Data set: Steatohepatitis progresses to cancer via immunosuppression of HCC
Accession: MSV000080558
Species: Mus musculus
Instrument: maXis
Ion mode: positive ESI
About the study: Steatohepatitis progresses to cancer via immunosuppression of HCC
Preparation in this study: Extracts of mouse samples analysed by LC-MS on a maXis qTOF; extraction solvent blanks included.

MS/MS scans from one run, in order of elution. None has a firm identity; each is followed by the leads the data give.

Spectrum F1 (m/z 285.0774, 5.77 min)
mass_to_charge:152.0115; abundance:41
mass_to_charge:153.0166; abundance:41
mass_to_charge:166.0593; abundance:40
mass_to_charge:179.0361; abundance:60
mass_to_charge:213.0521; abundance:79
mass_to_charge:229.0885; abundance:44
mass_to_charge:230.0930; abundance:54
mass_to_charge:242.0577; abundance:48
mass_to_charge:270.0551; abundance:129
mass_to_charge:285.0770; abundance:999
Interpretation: Composition C16H13O5+; not identified further.

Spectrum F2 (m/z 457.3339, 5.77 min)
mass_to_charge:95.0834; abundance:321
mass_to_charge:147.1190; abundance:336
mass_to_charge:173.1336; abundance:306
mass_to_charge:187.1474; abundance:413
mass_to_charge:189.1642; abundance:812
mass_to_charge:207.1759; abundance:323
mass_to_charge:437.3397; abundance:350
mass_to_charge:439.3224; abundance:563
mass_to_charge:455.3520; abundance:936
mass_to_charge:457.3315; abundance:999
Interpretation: Neutral losses: H2O to 439.3224. Tentative composition C29H45O4+.

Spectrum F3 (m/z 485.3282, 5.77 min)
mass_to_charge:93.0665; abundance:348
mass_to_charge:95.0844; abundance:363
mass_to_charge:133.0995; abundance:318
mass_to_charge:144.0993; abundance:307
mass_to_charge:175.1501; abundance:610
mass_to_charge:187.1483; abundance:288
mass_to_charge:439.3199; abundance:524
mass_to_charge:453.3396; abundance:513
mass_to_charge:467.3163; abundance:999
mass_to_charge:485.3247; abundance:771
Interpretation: Neutral losses: H2O to 467.3163, CH2O2 to 439.3199. Composition C30H45O5+; not identified further. Much of the strong signal is not assigned to this ion.

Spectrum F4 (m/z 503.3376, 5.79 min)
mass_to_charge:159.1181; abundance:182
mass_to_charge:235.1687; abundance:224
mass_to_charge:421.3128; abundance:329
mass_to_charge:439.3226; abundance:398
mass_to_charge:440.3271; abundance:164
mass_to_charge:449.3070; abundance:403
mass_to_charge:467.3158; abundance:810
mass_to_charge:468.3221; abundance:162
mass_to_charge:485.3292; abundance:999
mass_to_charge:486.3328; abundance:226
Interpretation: Neutral losses: 2 H2O to 467.3158. Likely formula C30H46O6 ([M+H]+, ion C30H47O6+).

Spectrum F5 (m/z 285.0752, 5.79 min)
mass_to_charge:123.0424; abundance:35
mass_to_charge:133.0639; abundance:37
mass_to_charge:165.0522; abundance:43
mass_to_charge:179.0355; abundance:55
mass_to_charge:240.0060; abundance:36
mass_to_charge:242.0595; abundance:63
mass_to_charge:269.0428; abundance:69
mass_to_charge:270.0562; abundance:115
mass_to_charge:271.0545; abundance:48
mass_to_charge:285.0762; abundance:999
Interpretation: Tentative composition C16H13O5+. This scan alone may not settle the call.

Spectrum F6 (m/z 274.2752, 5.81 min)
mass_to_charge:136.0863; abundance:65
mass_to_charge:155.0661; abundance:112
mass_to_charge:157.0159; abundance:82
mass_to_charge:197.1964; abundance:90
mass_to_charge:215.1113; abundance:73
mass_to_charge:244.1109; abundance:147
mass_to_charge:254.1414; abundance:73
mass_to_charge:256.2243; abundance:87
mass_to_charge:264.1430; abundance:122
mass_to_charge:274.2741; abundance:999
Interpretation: Tentative composition C16H36NO2+. This scan alone may not settle the call.

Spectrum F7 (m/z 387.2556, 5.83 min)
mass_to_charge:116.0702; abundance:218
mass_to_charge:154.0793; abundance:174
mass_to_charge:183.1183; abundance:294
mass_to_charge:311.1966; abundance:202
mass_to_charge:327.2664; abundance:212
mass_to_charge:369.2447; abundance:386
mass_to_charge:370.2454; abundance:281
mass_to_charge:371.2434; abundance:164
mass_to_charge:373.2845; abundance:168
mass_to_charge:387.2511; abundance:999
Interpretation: Neutral losses: H2O to 369.2447. Composition C24H35O4+; not identified further. This scan alone may not settle the call.

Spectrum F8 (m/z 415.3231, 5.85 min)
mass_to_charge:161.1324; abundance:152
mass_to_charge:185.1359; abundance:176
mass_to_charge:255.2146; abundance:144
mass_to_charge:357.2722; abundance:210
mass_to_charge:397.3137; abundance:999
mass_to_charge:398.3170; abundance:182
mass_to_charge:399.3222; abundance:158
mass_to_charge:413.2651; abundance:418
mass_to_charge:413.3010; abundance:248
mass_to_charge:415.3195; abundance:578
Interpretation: Tentative composition C27H43O3+.

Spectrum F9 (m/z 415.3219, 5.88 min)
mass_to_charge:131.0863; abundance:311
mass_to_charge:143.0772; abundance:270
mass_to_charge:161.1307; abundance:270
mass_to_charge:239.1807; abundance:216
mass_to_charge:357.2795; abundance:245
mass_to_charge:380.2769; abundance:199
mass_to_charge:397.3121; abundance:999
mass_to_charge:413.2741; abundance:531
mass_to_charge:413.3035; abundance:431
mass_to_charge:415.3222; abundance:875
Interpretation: Composition C27H43O3+; not identified further. Much of the strong signal is not assigned to this ion.

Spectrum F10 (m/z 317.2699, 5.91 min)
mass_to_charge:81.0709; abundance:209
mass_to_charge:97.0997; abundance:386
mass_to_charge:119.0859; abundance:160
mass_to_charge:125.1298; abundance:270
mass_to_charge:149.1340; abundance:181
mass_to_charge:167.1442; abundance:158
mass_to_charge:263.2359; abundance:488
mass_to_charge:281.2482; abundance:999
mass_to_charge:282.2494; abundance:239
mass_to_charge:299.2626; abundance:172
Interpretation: Neutral losses: 2 H2O to 281.2482, 3 H2O to 263.2359. Composition C18H37O4+; not identified further. This scan alone may not settle the call.

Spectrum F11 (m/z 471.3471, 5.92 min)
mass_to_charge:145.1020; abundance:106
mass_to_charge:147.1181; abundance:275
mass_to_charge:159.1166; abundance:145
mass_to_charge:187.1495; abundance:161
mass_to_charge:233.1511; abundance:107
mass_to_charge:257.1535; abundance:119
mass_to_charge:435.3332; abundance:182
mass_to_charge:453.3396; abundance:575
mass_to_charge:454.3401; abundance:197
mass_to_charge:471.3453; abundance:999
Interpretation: Composition C30H47O4+; not identified further.

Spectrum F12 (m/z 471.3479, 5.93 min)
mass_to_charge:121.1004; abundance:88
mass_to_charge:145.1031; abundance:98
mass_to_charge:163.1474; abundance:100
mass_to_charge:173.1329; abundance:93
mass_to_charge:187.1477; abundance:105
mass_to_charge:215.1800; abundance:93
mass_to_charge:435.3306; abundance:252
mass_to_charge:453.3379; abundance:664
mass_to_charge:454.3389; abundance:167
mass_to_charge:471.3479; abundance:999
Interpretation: Likely formula C30H46O4 ([M+H]+, ion C30H47O4+).

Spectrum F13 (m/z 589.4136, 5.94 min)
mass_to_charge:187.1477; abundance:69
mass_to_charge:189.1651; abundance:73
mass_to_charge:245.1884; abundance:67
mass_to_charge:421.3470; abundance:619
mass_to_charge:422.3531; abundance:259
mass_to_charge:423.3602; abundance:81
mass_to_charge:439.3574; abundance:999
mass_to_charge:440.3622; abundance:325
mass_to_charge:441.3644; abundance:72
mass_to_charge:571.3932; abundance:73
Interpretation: Likely formula C35H56O7 ([M+H]+, ion C35H57O7+).

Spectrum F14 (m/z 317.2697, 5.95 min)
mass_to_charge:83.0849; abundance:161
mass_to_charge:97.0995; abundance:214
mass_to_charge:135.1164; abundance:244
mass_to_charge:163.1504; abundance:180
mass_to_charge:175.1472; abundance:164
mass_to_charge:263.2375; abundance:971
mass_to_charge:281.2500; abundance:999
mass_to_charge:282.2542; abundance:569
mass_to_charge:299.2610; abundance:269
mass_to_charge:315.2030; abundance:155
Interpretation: Neutral losses: 3 H2O to 263.2375. Likely formula C18H36O4 ([M+H]+, ion C18H37O4+).

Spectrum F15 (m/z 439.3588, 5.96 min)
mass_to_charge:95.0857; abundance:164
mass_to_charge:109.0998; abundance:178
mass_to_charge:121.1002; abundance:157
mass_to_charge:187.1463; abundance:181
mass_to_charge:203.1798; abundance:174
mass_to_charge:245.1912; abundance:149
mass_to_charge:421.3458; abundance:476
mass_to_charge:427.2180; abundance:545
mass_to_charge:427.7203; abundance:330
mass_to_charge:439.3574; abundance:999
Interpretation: Neutral losses: H2O to 421.3458. Composition C30H47O2+; not identified further.

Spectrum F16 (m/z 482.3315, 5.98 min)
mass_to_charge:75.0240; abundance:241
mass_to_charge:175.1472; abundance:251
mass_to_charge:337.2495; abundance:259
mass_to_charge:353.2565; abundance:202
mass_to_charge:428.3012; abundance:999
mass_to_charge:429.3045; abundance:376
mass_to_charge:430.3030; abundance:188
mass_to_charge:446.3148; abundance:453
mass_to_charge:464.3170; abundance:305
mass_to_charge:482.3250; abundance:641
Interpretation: No formula scored well. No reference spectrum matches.

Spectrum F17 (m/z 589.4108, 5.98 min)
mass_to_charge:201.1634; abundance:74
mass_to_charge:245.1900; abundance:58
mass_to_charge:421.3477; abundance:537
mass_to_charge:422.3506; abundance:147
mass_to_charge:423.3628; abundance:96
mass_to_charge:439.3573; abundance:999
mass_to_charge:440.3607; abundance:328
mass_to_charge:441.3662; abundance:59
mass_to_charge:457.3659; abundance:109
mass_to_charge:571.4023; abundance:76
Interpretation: Neutral losses: C5H8O4 to 457.3659. Likely formula C35H56O7 ([M+H]+, ion C35H57O7+).

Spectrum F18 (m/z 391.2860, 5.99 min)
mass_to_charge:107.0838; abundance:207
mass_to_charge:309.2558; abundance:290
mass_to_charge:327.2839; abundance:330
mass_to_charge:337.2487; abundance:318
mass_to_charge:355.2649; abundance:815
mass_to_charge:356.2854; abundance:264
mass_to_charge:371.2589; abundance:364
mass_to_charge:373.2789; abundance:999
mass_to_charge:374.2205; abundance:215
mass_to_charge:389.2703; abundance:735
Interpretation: Neutral losses: 2 H2O to 355.2649. Composition C24H39O4+; not identified further.

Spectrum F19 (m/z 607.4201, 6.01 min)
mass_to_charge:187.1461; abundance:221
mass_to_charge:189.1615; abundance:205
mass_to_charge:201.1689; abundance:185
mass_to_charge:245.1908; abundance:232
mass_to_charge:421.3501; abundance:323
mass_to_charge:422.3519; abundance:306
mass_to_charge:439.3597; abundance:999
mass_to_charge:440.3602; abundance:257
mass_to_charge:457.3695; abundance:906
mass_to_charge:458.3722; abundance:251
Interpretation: Tentative composition C35H59O8+. This scan alone may not settle the call.

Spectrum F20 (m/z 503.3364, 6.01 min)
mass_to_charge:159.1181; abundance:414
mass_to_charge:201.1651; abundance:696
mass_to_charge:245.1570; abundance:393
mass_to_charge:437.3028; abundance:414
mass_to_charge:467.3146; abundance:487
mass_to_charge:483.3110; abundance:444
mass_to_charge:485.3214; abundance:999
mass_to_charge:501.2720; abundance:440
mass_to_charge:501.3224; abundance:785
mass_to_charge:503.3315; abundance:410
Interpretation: Neutral losses: 2 H2O to 467.3146. Tentative composition C30H47O6+.

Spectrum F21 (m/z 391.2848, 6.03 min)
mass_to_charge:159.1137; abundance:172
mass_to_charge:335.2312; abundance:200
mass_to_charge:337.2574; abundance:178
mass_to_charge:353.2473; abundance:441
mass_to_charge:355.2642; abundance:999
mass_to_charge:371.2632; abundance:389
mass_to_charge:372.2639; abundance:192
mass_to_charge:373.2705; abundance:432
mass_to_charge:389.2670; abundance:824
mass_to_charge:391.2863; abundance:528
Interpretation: Tentative formulas, best first: C24H39O4+ (43% of fragment height). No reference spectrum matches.

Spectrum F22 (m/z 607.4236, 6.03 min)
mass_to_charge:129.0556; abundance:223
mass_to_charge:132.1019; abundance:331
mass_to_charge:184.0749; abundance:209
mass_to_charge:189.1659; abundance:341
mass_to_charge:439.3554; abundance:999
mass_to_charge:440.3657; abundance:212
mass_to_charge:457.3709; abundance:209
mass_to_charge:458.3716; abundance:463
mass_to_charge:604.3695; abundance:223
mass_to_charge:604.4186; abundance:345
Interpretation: Tentative composition C35H59O8+. This scan alone may not settle the call.

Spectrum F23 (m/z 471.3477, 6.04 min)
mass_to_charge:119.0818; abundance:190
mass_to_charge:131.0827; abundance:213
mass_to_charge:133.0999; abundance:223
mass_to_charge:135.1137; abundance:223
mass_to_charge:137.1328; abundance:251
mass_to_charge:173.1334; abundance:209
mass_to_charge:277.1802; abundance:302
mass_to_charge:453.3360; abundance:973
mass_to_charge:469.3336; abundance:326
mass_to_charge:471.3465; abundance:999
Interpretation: Neutral losses: H2O to 453.3360. Composition C30H47O4+; not identified further.

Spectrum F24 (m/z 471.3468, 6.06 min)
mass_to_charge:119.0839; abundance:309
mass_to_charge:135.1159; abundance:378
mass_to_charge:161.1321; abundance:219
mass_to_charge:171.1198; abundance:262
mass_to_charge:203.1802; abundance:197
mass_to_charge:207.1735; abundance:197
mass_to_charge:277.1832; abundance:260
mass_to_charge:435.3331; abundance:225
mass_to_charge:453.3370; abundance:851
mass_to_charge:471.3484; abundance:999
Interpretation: Composition C30H47O4+; not identified further.

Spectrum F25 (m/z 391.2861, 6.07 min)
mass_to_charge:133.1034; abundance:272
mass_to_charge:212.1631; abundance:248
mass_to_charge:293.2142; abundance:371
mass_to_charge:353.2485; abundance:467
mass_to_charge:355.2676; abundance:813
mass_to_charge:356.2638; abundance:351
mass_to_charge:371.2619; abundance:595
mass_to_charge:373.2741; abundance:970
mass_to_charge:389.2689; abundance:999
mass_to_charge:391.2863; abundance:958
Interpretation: Neutral losses: H2O to 373.2741. No formula scored well. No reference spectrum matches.

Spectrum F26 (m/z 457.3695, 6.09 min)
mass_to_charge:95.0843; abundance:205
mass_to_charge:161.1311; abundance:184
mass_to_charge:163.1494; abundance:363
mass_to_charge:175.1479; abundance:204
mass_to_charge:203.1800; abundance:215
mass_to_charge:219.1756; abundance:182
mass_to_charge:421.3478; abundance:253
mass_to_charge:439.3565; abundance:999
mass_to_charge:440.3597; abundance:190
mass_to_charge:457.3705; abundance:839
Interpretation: Neutral losses: H2O to 439.3565, 2 H2O to 421.3478. No formula scored well. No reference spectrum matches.

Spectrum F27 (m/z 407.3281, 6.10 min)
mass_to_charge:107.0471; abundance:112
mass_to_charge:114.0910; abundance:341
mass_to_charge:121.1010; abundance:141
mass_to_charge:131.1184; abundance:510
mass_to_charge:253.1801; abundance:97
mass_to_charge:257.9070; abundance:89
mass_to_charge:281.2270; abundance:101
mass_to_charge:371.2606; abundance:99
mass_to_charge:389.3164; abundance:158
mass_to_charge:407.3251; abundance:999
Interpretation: Neutral losses: H2O to 389.3164. Tentative composition C24H43N2O3+.

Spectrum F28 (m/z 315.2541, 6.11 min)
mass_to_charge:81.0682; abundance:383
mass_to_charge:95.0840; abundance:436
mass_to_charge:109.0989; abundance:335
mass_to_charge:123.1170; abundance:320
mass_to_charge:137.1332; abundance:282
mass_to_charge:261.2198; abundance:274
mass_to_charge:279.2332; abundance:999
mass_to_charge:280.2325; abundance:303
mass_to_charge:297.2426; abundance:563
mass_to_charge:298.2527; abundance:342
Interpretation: Neutral losses: H2O to 297.2426. Tentative composition C18H35O4+. This scan alone may not settle the call.

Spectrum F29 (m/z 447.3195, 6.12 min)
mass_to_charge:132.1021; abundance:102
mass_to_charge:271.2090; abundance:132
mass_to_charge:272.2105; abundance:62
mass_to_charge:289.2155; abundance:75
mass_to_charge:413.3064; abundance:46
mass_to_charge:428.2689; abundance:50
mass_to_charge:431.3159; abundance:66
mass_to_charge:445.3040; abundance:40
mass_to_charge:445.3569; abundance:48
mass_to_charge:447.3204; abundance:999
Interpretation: Small ions: 132.1021 C6H14NO2+. No formula scored well. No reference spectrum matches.

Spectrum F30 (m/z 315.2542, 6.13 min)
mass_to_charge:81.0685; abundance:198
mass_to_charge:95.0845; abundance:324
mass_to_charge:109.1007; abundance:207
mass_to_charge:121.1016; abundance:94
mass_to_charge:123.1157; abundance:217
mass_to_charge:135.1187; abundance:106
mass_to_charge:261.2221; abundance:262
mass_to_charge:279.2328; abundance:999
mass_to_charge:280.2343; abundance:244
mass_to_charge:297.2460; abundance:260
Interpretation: Neutral losses: 2 H2O to 279.2328, 3 H2O to 261.2221. Composition C18H35O4+; not identified further. This scan alone may not settle the call.

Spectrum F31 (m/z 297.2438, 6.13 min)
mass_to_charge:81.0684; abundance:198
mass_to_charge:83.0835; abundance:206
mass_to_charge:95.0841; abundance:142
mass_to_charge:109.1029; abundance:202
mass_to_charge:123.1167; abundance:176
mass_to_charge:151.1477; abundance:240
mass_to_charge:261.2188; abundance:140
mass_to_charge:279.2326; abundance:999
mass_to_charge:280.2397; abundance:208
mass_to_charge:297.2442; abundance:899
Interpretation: Neutral losses: H2O to 279.2326. Small ions: 151.1477 C11H19+, 123.1167 C9H15+. Tentative formulas, best first: C18H33O3+ (42% of fragment height). The first would be C18H32O3 as [M+H]+. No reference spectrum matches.

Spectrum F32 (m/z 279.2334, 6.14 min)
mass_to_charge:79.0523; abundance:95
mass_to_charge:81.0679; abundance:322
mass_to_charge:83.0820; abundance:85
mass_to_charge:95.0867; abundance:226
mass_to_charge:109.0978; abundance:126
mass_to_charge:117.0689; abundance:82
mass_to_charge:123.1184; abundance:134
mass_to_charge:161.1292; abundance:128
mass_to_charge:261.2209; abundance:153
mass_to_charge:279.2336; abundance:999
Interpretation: Neutral losses: H2O to 261.2209. No formula scored well. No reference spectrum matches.

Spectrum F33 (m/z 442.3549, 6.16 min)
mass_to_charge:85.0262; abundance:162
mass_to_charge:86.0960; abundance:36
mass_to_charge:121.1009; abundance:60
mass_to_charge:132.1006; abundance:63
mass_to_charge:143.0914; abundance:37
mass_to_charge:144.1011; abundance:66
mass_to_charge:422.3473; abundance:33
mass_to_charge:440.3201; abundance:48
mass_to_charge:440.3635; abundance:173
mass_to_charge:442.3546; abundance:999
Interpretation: Tentative composition C25H48NO5+. This scan alone may not settle the call.

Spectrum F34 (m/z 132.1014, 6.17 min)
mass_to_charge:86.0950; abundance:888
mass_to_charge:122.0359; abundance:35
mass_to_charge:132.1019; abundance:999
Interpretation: Neutral losses: CH2O2 to 86.0950. Tentative composition C6H14NO2+. This scan alone may not settle the call.
